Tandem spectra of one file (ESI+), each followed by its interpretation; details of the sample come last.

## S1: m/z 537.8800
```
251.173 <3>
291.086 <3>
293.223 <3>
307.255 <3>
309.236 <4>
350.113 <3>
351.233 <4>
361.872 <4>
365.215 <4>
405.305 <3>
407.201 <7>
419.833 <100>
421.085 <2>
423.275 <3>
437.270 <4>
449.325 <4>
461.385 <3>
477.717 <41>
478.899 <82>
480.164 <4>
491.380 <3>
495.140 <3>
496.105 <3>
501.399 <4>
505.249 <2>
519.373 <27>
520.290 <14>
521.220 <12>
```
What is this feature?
Likely inorganic or metal-containing ion. A better scan would help confirm this. Estimated probability 0.78. Observed at 635 s.

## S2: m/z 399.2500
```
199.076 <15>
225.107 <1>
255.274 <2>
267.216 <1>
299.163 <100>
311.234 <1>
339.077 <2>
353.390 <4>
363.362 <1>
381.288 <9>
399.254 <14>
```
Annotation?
Ion formula C18H40O7P+; adduct and structure open. A better scan would help confirm this. Observed at 627 s.

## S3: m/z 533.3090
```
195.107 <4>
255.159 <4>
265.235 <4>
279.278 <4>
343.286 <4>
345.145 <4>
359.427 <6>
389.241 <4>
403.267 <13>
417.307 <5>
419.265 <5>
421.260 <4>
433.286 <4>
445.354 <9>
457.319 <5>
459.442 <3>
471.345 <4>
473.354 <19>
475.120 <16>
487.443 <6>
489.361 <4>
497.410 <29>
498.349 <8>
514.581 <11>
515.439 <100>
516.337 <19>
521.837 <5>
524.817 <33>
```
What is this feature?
Ion formula probably C30H45O8+. A better scan would help confirm this. Observed at 644 s.

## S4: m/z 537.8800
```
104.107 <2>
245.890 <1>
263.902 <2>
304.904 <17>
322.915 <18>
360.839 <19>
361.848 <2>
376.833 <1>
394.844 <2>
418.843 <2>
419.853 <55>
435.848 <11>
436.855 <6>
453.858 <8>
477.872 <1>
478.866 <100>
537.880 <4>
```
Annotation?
Likely inorganic or metal-containing ion. Estimated probability 0.80. Observed at 634 s.

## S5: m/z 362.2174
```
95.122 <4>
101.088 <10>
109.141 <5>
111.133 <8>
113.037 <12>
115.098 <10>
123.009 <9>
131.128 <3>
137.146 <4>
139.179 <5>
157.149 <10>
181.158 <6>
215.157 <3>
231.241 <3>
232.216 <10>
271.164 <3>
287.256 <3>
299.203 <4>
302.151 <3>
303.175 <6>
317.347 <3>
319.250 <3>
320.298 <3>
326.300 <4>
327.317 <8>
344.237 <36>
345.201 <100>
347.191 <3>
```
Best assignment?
Ion formula C17H32NO7+; adduct and structure open. A better scan would help confirm this. Observed at 621 s.

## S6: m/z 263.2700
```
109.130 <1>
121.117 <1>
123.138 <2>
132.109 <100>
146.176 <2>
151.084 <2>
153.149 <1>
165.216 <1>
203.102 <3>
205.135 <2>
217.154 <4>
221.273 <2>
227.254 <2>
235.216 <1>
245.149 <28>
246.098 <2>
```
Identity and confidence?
Ion formula probably C14H35N2O2+. A better scan would help confirm this. Much of the strong signal is not assigned to this ion. Observed at 631 s.

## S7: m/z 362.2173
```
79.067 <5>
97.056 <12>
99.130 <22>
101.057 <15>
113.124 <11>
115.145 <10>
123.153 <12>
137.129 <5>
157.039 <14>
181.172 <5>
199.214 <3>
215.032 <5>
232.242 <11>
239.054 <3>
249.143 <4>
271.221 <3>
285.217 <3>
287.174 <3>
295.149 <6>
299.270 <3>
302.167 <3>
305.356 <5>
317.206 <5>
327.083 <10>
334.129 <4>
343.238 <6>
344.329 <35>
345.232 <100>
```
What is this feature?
Ion formula C17H32NO7+; adduct and structure open. A better scan would help confirm this. Observed at 634 s.

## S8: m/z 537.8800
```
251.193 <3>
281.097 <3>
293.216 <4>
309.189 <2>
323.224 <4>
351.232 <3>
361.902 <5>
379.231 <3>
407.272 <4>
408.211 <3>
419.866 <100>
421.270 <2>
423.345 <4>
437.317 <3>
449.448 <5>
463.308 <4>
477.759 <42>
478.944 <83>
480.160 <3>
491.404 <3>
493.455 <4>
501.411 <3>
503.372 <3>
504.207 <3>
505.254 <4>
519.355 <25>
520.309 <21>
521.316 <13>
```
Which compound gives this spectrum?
Likely inorganic or metal-containing ion. A better scan would help confirm this. Estimated probability 0.77. Observed at 622 s.

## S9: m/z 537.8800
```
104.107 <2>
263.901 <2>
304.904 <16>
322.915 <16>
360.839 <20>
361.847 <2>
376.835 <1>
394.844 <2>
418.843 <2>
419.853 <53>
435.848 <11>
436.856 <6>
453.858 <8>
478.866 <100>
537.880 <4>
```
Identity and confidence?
Likely inorganic or metal-containing ion. Estimated probability 0.80. Observed at 622 s.

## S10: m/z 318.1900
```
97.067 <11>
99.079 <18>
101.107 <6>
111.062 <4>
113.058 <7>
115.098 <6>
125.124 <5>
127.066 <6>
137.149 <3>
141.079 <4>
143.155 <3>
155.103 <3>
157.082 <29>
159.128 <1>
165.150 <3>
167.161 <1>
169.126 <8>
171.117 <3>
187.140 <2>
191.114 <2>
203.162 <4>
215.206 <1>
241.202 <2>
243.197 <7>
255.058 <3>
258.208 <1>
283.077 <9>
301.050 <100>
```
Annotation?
Ion formula C15H28NO6+; adduct and structure open. A better scan would help confirm this. Much of the strong signal is not assigned to this ion. Observed at 624 s.

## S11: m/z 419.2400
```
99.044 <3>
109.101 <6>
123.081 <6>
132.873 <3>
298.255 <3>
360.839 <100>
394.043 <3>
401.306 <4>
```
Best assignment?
Small ions: 123.081 C8H11O+, 109.101 C8H13+. Observed at 629 s.

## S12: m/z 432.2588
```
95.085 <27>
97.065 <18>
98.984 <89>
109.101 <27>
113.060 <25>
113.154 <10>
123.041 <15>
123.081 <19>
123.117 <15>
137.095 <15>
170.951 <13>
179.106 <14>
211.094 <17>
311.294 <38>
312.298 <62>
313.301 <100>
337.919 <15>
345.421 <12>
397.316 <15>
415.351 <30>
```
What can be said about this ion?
Small ions: 123.117 C9H15+, 123.081 C8H11O+, 113.060 C6H9O2+, 109.101 C8H13+, 97.065 C6H9O+, 95.085 C7H11+. Observed at 641 s.

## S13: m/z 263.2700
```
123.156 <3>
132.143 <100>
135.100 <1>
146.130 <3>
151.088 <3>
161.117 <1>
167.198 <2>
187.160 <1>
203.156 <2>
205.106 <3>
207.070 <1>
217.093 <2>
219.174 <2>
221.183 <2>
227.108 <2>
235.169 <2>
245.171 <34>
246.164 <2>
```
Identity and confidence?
Ion formula probably C14H35N2O2+. A better scan would help confirm this. Much of the strong signal is not assigned to this ion. Observed at 618 s.

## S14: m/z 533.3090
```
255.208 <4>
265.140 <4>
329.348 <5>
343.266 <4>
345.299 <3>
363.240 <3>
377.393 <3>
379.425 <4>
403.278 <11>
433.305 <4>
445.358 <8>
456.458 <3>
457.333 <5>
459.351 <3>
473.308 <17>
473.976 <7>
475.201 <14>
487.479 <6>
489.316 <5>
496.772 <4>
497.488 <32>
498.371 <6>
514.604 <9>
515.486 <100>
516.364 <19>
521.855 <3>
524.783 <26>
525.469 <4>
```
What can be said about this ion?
Ion formula probably C30H45O8+. A better scan would help confirm this. Observed at 632 s.

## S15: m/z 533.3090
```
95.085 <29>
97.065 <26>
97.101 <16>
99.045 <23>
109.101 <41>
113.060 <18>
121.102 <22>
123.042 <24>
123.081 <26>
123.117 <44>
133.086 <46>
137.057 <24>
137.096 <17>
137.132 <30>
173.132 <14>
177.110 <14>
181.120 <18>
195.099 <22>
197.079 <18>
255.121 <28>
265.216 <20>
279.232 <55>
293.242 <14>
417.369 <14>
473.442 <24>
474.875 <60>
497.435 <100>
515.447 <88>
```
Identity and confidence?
Ion formula probably C30H45O8+. A better scan would help confirm this. Observed at 643 s.

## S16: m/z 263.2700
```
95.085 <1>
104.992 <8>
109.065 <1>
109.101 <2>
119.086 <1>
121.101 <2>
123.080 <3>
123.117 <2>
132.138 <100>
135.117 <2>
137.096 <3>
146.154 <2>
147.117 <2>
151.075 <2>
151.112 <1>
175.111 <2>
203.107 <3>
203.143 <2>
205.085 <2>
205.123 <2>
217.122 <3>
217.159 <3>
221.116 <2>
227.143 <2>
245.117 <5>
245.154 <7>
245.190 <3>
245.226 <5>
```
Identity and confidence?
Ion formula probably C14H35N2O2+. Estimated probability 0.74. Observed at 642 s.
Peak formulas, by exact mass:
- 132.138 C7H18NO+

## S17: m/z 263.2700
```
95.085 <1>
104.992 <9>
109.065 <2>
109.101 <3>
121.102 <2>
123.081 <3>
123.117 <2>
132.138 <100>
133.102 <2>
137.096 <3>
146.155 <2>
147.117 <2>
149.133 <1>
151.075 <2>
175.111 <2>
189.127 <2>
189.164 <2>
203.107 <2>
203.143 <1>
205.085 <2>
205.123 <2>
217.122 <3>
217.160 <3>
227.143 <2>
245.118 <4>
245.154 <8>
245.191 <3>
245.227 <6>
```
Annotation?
Ion formula probably C14H35N2O2+. Estimated probability 0.74. Observed at 630 s.
Peak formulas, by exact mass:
- 132.138 C7H18NO+

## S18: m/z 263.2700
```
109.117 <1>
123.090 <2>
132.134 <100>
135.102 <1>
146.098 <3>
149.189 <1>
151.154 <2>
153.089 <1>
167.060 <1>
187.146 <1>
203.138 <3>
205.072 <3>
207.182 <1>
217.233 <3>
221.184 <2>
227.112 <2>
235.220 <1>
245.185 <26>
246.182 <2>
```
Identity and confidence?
Ion formula probably C14H35N2O2+. A better scan would help confirm this. Much of the strong signal is not assigned to this ion. Observed at 642 s.

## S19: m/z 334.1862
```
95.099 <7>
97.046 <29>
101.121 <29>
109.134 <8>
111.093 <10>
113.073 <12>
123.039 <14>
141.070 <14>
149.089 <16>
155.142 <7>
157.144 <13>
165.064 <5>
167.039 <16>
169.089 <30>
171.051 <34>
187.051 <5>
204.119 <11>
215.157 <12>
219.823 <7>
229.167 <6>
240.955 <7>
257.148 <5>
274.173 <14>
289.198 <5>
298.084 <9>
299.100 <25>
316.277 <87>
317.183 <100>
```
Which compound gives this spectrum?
Small ions: 157.144 C7H17N4+. Observed at 634 s.

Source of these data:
Mass spectrometer: LTQ Velos ETD
Preparation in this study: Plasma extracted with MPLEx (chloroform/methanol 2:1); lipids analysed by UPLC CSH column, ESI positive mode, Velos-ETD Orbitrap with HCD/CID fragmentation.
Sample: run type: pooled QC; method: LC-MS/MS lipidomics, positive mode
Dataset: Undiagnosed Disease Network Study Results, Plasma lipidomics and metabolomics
